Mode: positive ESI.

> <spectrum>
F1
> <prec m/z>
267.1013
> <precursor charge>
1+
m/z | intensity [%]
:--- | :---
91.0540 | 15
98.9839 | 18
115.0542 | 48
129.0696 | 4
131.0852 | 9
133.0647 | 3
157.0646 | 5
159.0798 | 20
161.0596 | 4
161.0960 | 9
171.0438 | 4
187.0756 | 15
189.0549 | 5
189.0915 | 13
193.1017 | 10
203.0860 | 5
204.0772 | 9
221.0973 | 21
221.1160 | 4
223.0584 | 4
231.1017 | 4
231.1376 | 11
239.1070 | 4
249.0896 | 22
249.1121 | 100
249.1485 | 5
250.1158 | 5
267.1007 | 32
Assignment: Ion formula C17H15O3+; adduct and structure open. tR 526 s.

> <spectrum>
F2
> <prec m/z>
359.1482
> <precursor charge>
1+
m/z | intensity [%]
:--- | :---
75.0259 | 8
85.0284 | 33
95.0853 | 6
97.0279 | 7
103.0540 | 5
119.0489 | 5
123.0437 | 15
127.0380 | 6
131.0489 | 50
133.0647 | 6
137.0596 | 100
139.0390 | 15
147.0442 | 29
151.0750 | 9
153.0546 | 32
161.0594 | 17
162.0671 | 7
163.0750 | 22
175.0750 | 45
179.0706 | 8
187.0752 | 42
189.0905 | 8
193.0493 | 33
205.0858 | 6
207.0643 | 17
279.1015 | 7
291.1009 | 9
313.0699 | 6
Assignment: Best ion formula, uncertain: C20H23O6+. Estimated probability 0.66. tR 526 s.
Peak formulas, by exact mass: 291.1009 = C19H15O3+ (loss of CH8O3) | 279.1015 = C18H15O3+ (loss of C2H8O3) | 207.0643 = C11H11O4+ | 205.0858 = C12H13O3+ | 193.0493 = C10H9O4+ | 189.0905 = C12H13O2+ | 187.0752 = C12H11O2+ | 179.0706 = C10H11O3+ | 175.0750 = C11H11O2+ | 163.0750 = C10H11O2+ | 161.0594 = C10H9O2+ | 153.0546 = C8H9O3+ | 151.0750 = C9H11O2+ | 147.0442 = C9H7O2+ | 139.0390 = C7H7O3+ | 137.0596 = C8H9O2+ | 133.0647 = C9H9O+ | 131.0489 = C9H7O+ | 127.0380 = C6H7O3+ | 123.0437 = C7H7O2+ | 119.0489 = C8H7O+ | 103.0540 = C8H7+ | 97.0279 = C5H5O2+ | 95.0853 = C7H11+ | 85.0284 = C4H5O2+
Possible structures (probability): COc1cc(C(O)C(CO)Oc2ccc(C=CCO)cc2OC)ccc1O as [M+H-H2O]+: 0.30 | Dehydrodiconiferyl alcohol, COc1cc(C2Oc3c(OC)cc(C=CCO)cc3C2CO)ccc1O as [M+H]+: 0.12 | COc1cc(C2Oc3cc(C=CCO)cc(OC)c3C2CO)ccc1O as [M+H]+: 0.03 | other: 0.55

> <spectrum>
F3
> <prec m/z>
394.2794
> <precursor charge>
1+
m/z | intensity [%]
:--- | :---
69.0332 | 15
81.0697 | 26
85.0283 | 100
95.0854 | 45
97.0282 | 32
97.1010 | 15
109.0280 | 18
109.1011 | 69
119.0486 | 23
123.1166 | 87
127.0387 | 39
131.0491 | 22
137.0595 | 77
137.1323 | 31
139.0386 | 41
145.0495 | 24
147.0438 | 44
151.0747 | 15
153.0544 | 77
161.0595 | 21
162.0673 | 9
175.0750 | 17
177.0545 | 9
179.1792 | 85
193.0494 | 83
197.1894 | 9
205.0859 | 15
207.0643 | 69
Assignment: Best ion formula, uncertain: C19H40NO7+. Another ion of the same compound would help confirm this. Estimated probability 0.83. tR 528 s.
Peak formulas, by exact mass: 205.0859 = C12H13O3+ | 197.1894 = C13H25O+ | 179.1792 = C13H23+ | 177.0545 = C10H9O3+ | 175.0750 = C11H11O2+ | 161.0595 = C10H9O2+ | 153.0544 = C8H9O3+ | 151.0747 = C9H11O2+ | 147.0438 = C9H7O2+ | 145.0495 = C6H9O4+ | 139.0386 = C7H7O3+ | 137.1323 = C10H17+ | 137.0595 = C8H9O2+ | 131.0491 = C9H7O+ | 127.0387 = C6H7O3+ | 123.1166 = C9H15+ | 119.0486 = C8H7O+ | 109.1011 = C8H13+ | 109.0280 = C6H5O2+ | 97.1010 = C7H13+ | 97.0282 = C5H5O2+ | 95.0854 = C7H11+ | 85.0283 = C4H5O2+ | 81.0697 = C6H9+ | 69.0332 = C4H5O+

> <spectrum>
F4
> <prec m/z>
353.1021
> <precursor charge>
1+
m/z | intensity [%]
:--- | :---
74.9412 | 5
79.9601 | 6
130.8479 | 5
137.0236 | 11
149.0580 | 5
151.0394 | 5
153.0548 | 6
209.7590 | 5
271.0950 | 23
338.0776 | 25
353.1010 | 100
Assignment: Best ion formula, uncertain: C20H17O6+. tR 529 s.

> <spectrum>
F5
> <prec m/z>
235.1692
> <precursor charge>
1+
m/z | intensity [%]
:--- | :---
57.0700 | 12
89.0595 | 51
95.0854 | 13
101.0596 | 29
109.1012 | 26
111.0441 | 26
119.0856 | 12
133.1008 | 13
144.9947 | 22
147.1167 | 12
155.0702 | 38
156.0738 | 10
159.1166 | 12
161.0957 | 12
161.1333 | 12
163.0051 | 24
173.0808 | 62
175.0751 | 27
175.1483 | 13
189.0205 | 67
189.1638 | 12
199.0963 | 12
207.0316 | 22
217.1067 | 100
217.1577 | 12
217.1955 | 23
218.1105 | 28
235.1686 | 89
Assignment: Best ion formula, uncertain: C15H23O2+. Another ion of the same compound would help confirm this. Some main peaks are unassigned, so the spectrum may be mixed. tR 531 s.

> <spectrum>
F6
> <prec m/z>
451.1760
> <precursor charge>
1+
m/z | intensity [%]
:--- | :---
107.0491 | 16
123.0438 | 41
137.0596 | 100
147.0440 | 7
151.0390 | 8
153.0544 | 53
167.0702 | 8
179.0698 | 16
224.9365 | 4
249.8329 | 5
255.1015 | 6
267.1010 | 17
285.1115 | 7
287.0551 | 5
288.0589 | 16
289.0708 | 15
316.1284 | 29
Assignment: Fragments with one fitting formula: 153.0544 C8H9O3+, 123.0438 C7H7O2+, 107.0491 C7H7O+. Formula: undetermined. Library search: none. tR 531 s.

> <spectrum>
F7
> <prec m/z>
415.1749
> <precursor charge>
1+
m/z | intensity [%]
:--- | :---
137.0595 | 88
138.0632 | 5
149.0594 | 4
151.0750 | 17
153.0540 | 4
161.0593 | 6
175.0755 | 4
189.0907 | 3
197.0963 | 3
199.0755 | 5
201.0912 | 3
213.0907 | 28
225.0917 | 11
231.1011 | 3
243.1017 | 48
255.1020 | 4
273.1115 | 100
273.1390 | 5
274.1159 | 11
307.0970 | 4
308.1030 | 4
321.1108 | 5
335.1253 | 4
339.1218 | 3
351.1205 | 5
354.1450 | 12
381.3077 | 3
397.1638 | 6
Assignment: Ion C23H27O7+, likely [M+H]+ of C23H26O7; structure open. Estimated probability 0.86. tR 532 s.
Peak formulas, by exact mass: 397.1638 = C23H25O6+ (loss of H2O) | 354.1450 = C21H22O5+• | 321.1108 = C20H17O4+ (loss of C3H10O3) | 273.1115 = C16H17O4+ | 243.1017 = C15H15O3+ | 225.0917 = C15H13O2+ | 213.0907 = C14H13O2+ | 199.0755 = C13H11O2+ | 175.0755 = C11H11O2+ | 161.0593 = C10H9O2+ | 151.0750 = C9H11O2+ | 149.0594 = C9H9O2+ | 137.0595 = C8H9O2+

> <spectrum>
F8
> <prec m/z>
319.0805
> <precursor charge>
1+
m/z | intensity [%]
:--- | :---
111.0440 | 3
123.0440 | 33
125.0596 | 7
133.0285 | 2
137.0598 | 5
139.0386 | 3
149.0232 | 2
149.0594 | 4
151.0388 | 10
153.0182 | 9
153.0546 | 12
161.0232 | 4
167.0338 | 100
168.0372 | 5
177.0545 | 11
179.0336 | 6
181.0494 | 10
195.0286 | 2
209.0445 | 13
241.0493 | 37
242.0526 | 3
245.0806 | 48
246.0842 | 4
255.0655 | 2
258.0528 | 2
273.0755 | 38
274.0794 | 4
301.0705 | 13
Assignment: Tentatively COc1cc(O)c2c(c1)OC(c1ccc(O)c(O)c1)C(O)C2=O (C16H14O7, [M+H]+). Estimated probability 0.54. tR 532 s.
Peak formulas, by exact mass: 301.0705 = C16H13O6+ (loss of H2O) | 273.0755 = C15H13O5+ (loss of CH2O2) | 245.0806 = C14H13O4+ (loss of C2H2O3) | 241.0493 = C14H9O4+ (loss of C2H6O3) | 209.0445 = C10H9O5+ | 181.0494 = C9H9O4+ | 179.0336 = C9H7O4+ | 177.0545 = C10H9O3+ | 167.0338 = C8H7O4+ | 161.0232 = C9H5O3+ | 153.0546 = C8H9O3+ | 153.0182 = C7H5O4+ | 151.0388 = C8H7O3+ | 149.0594 = C9H9O2+ | 137.0598 = C8H9O2+ | 125.0596 = C7H9O2+ | 123.0440 = C7H7O2+
Possible structures for C16H14O7 [M+H]+ (probability): COc1cc(O)c2c(c1)OC(c1ccc(O)c(O)c1)C(O)C2=O: 0.54 | Cc1c(O)cc2c(c1O)C(=O)C(O)C(c1ccc(O)c(O)c1)O2: 0.11 | Cc1c(O)cc(O)c2c1OC(c1ccc(O)c(O)c1)C(O)C2=O: 0.05 | other: 0.30

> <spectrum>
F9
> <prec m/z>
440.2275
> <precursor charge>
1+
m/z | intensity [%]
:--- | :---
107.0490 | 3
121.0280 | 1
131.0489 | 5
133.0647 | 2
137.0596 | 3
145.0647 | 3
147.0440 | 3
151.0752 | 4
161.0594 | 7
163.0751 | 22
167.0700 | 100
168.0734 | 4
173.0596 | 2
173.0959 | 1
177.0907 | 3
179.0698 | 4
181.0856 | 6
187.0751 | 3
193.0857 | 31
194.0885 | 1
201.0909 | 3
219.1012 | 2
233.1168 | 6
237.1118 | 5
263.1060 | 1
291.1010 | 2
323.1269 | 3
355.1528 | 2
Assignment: Tentatively 5,5'-Dimethoxysecoisolariciresinol, COc1cc(CC(CO)C(CO)Cc2cc(OC)c(O)c(OC)c2)cc(OC)c1O (C22H30O8, [M+NH4]+). Class: Dibenzylbutane lignans. Estimated probability 0.54. tR 533 s.
Peak formulas, by exact mass: 237.1118 = C13H17O4+ | 233.1168 = C14H17O3+ | 193.0857 = C11H13O3+ | 181.0856 = C10H13O3+ | 167.0700 = C9H11O3+ | 163.0751 = C10H11O2+ | 161.0594 = C10H9O2+ | 151.0752 = C9H11O2+ | 131.0489 = C9H7O+
Possible structures for C22H30O8 [M+NH4]+ (probability): 5,5'-Dimethoxysecoisolariciresinol, COc1cc(CC(CO)C(CO)Cc2cc(OC)c(O)c(OC)c2)cc(OC)c1O: 0.54 | other: 0.46

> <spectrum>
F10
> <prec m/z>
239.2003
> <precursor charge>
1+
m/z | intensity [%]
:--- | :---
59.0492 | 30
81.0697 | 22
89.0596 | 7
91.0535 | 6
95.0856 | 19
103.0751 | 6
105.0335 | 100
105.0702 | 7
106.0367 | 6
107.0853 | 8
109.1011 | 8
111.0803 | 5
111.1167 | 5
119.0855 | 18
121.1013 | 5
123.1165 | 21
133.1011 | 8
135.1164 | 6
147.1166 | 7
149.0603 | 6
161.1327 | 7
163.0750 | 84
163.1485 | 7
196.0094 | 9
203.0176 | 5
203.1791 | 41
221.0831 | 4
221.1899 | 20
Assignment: Ion C15H27O2+, likely [M+H]+ of C15H26O2; structure open. tR 534 s.

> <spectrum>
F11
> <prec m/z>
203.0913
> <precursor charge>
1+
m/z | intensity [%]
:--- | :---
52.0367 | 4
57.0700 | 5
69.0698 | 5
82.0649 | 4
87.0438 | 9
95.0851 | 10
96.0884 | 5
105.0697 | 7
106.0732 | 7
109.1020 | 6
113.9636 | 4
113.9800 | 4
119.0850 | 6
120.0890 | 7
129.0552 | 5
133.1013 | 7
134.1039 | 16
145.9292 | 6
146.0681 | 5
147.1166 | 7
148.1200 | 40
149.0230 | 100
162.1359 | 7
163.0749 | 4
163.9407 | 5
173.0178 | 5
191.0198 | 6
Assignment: Fragments with one fitting formula: 133.1013 C10H13+, 95.0851 C7H11+, 87.0438 C4H7O2+, 57.0700 C4H9+. Formula: undetermined. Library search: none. tR 534 s.

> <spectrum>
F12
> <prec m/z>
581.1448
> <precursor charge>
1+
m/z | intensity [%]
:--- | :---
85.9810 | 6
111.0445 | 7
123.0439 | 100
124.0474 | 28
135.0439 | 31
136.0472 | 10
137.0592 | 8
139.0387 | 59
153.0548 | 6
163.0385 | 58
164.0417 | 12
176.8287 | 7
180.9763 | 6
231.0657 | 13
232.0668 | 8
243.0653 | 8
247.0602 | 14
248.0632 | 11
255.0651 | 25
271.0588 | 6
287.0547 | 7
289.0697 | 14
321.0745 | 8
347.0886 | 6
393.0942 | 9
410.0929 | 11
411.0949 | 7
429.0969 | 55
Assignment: Fragments with one fitting formula: 153.0548 C8H9O3+, 139.0387 C7H7O3+, 123.0439 C7H7O2+, 111.0445 C6H7O2+. Formula: undetermined. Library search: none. tR 539 s.

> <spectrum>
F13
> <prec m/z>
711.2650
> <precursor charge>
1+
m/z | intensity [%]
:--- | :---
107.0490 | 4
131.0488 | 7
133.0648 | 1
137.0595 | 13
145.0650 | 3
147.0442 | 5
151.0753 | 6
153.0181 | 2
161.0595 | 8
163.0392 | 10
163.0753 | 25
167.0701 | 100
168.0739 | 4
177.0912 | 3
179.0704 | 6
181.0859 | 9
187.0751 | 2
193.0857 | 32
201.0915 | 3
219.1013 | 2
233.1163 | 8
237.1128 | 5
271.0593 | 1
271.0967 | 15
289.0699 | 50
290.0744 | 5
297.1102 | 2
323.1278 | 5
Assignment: Fragments with one fitting formula: 151.0753 C9H11O2+. Candidate ion formulas, none certain: C38H39N4O10+ 0.13. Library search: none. tR 539 s.

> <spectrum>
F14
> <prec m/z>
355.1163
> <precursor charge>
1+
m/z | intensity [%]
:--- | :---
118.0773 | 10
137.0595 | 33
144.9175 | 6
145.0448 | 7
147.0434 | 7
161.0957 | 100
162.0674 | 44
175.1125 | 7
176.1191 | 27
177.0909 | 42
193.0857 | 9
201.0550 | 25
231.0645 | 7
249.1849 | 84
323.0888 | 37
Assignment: Ion C20H19O6+, likely [M+H]+ of C20H18O6; structure open. A better scan would help confirm this. Estimated probability 0.73. tR 541 s.
Peak formulas, by exact mass: 231.0645 = C13H11O4+ | 201.0550 = C12H9O3+ | 193.0857 = C11H13O3+ | 177.0909 = C11H13O2+ | 175.1125 = C12H15O+ | 162.0674 = C10H10O2+• | 161.0957 = C11H13O+ | 147.0434 = C9H7O2+ | 137.0595 = C8H9O2+ | 118.0773 = C9H10+•

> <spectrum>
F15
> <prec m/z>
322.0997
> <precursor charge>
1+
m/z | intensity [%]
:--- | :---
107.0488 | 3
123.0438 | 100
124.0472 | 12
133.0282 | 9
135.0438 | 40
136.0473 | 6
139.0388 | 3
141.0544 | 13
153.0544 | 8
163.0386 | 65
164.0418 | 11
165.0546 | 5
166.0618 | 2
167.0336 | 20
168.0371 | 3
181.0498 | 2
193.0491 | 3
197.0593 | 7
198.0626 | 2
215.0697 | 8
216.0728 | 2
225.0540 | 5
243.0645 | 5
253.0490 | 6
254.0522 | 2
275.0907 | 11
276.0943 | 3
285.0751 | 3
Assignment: Ion C16H17O7+, likely [M+H]+ of C16H16O7; structure open. The selected precursor is its M+1 isotope peak. Estimated probability 0.86. tR 544 s.

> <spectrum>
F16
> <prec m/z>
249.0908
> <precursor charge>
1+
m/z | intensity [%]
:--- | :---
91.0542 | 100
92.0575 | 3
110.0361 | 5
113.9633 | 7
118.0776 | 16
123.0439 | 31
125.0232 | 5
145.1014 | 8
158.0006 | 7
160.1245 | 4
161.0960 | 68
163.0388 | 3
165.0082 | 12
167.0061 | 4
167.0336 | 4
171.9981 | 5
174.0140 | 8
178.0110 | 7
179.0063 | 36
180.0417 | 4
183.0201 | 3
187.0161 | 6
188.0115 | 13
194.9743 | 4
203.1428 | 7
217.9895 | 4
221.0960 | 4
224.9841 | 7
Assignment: Best ion formula, uncertain: C17H13O2+. tR 545 s.

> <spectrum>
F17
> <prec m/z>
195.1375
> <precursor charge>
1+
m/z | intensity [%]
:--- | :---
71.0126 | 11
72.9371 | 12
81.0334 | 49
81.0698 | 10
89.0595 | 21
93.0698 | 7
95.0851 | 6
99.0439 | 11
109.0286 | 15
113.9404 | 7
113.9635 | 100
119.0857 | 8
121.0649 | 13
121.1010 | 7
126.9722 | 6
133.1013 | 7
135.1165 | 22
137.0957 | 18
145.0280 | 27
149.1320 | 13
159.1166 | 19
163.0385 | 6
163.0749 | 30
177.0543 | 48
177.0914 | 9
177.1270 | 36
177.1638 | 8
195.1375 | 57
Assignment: Ion C12H19O2+, likely [M+H]+ of C12H18O2; structure open. Estimated probability 0.79. tR 545 s.
Peak formulas, by exact mass: 195.1375 = precursor | 177.1270 = C12H17O+ (loss of H2O) | 159.1166 = C12H15+ (loss of 2 H2O) | 149.1320 = C11H17+ (loss of CH2O2) | 137.0957 = C9H13O+ (loss of C3H6O) | 135.1165 = C10H15+ (loss of C2H4O2) | 133.1013 = C10H13+ (loss of C2H6O2) | 121.1010 = C9H13+ (loss of C3H6O2) | 121.0649 = C8H9O+ (loss of C4H10O) | 119.0857 = C9H11+ (loss of C3H8O2) | 109.0286 = C6H5O2+ (loss of C6H14) | 99.0439 = C5H7O2+ (loss of C7H12) | 95.0851 = C7H11+ | 93.0698 = C7H9+ | 81.0698 = C6H9+ | 81.0334 = C5H5O+ | 71.0126 = C3H3O2+

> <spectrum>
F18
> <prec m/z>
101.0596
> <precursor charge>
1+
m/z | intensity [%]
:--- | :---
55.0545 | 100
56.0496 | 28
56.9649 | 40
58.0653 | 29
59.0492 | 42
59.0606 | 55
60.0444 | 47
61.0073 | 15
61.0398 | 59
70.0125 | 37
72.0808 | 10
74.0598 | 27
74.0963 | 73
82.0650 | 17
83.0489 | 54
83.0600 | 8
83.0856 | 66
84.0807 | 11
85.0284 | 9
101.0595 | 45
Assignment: Neutral losses: H2O to 83.0489, C2H2O to 59.0492, CH2O2 to 55.0545. Fragments with one fitting formula: 85.0284 C4H5O2+, 83.0489 C5H7O+, 60.0444 C2H6NO+, 59.0606 C2H7N2+, 59.0492 C3H7O+, 56.0496 C3H6N+, 55.0545 C4H7+. Formula: undetermined. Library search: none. tR 547 s.

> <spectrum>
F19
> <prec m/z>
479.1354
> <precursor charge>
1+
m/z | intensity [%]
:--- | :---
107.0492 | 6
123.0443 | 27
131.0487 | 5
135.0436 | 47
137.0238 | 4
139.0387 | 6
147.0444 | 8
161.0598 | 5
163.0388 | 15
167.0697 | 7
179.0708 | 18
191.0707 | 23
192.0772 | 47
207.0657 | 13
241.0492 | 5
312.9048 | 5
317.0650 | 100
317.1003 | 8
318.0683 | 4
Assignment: Best ion formula, uncertain: C26H23O9+. Another ion of the same compound would help confirm this. Estimated probability 0.70. tR 549 s.
Peak formulas, by exact mass: 317.0650 = C16H13O7+ | 241.0492 = C14H9O4+ | 207.0657 = C11H11O4+ | 192.0772 = C11H12O3+• | 191.0707 = C11H11O3+ | 179.0708 = C10H11O3+ | 167.0697 = C9H11O3+ | 163.0388 = C9H7O3+ | 161.0598 = C10H9O2+ | 147.0444 = C9H7O2+ | 139.0387 = C7H7O3+ | 135.0436 = C8H7O2+ | 131.0487 = C9H7O+ | 123.0443 = C7H7O2+ | 107.0492 = C7H7O+

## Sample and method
Listed for the study as a whole: Bacteria, Fungi
Acquired on: Q Exactive Plus
Material: wood shavings extract
Method: reverse phase LC-MS/MS, Q Exactive Plus
Extract: 50% methanol soak
Data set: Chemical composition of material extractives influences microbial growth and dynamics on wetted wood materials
